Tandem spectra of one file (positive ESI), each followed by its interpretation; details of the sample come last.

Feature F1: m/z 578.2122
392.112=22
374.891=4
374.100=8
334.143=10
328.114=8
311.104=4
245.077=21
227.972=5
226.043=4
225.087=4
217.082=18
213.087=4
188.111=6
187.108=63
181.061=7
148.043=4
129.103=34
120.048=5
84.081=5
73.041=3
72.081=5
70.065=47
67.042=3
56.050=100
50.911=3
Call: Low-mass fragments fit 129.103 C6H13N2O+, 84.081 C5H10N+, 70.065 C4H8N+, 56.050 C3H6N+. Possible markers: 70.065 (proline immonium). No confident formula. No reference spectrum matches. Retention time: 0.4 min.

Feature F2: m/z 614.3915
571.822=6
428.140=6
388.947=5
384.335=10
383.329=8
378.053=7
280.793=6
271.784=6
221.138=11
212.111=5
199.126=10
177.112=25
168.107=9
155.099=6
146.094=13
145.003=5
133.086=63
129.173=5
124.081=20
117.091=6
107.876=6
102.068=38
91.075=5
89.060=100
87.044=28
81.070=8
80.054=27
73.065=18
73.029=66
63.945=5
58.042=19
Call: Low-mass fragments fit 133.086 C6H13O3+, 117.091 C6H13O2+, 89.060 C4H9O2+, 87.044 C4H7O2+, 81.070 C6H9+, 73.065 C4H9O+, 73.029 C3H5O2+. Possible markers: 133.086 (polyethylene glycol unit), 89.060 (polyethylene glycol unit). No confident formula. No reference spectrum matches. Retention time: 4.2 min.

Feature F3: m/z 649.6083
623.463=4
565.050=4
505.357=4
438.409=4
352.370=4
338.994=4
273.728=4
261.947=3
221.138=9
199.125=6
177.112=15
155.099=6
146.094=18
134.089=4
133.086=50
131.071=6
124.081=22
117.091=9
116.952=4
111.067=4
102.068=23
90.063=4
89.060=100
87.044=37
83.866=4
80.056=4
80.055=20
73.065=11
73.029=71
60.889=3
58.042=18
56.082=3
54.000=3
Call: Low-mass fragments fit 133.086 C6H13O3+, 131.071 C6H11O3+, 117.091 C6H13O2+, 89.060 C4H9O2+, 87.044 C4H7O2+, 73.065 C4H9O+, 73.029 C3H5O2+. Possible markers: 133.086 (polyethylene glycol unit), 89.060 (polyethylene glycol unit). No confident formula. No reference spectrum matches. Retention time: 4.2 min.

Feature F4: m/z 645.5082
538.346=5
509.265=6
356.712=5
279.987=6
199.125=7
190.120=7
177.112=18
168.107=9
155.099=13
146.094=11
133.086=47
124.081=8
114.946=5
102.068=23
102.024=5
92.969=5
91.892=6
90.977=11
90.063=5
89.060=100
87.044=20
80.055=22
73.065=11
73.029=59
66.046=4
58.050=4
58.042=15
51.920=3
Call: Tentative composition C40H69O6+. Retention time: 4.3 min.
Peaks: 73.029: C3H5O2+; 73.065: C4H9O+; 87.044: C4H7O2+

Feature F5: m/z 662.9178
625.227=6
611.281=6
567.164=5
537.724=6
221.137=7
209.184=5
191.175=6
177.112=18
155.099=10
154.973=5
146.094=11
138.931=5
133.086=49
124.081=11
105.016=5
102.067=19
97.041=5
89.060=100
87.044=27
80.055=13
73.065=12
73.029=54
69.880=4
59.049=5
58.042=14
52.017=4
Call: Low-mass fragments fit 133.086 C6H13O3+, 89.060 C4H9O2+, 87.044 C4H7O2+, 73.065 C4H9O+, 73.029 C3H5O2+, 59.049 C3H7O+. Possible markers: 133.086 (polyethylene glycol unit), 89.060 (polyethylene glycol unit). No confident formula. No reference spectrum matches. Retention time: 4.3 min.

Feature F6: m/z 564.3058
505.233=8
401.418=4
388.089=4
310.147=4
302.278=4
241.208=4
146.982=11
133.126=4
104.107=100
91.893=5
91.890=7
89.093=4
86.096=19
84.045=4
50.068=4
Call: Probably LPC 20:5, C28H48NO7P, as [M+Na]+. This ion alone may not settle the call. Retention time: 4.9 min.
Peaks: 86.096: C5H12N+; 104.107: C5H14NO+; 146.982: C2H5NaO4P+; 505.233: C25H39NaO7P+ loss of C3H9N

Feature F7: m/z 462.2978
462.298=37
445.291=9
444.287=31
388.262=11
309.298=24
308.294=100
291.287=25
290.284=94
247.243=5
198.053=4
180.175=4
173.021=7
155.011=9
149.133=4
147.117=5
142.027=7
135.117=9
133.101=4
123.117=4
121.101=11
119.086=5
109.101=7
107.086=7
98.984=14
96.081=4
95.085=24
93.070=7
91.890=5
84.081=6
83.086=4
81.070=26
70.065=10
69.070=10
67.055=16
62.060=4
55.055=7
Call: Probably LPE O-18:3, C23H44NO6P, as [M+H]+. Retention time: 5.2 min.
Peaks: 55.055: C4H7+; 62.060: C2H8NO+; 67.055: C5H7+; 69.070: C5H9+; 70.065: C4H8N+; 81.070: C6H9+; 83.086: C6H11+; 84.081: C5H10N+; 93.070: C7H9+; 95.085: C7H11+; 98.984: H4O4P+; 107.086: C8H11+; 109.101: C8H13+; 119.086: C9H11+; 121.101: C9H13+; 123.117: C9H15+; 135.117: C10H15+; 142.027: C2H9NO4P+; 147.117: C11H15+; 155.011: C3H8O5P+; 173.021: C3H10O6P+; 180.175: C12H22N+; 247.243: C18H31+; 290.284: C20H36N+; 308.294: C20H38NO+; 388.262: C20H39NO4P+ loss of C3H6O2; 444.287: C23H43NO5P+ loss of H2O; 462.298: precursor

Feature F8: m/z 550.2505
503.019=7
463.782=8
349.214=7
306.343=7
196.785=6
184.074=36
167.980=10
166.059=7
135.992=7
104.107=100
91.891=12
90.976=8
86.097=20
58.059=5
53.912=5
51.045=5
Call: Low-mass fragments fit 104.107 C5H14NO+, 86.097 C5H12N+. Possible markers: 104.107 (choline). No confident formula. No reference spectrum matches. Retention time: 5.4 min.

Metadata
Organism: Homo sapiens
Acquired on: Q Exactive
Study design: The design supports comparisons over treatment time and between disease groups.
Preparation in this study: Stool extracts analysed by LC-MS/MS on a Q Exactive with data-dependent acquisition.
Time: week 3
Material: feces
Clinical group: ulcerative colitis
Data set: Untargeted Metabolomics Samples UCSD
Tags: untargeted metabolomics, LCMS
